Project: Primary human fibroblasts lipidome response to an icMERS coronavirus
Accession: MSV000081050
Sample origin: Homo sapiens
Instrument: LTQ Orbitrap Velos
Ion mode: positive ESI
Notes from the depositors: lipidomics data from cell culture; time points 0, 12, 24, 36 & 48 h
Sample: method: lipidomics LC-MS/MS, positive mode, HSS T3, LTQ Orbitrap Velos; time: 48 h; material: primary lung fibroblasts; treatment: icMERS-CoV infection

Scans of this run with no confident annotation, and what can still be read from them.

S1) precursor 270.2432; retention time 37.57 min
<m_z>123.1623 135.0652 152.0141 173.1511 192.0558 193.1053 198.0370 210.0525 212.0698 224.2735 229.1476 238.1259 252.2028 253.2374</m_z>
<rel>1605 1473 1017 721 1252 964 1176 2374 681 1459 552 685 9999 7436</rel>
Ion formula C16H32NO2+; adduct and structure open. Much of the strong signal is not assigned to this ion.

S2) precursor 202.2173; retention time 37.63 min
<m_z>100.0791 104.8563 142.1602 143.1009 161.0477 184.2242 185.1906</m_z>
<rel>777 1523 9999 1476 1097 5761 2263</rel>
<annotation>"" "" "C9H20N+ (loss of C3H8O)" "" "" "" "C12H25O+ (loss of NH3)"</annotation>
Ion C12H28NO+, likely [M+H]+ of C12H27NO; structure open. Confidence 0.77.

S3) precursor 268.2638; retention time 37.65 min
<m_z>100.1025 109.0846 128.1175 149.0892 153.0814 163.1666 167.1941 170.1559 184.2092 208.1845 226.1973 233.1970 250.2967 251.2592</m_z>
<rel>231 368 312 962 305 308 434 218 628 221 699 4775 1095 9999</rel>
Ion formula C17H34NO+; adduct and structure open. This scan alone may not settle the call.
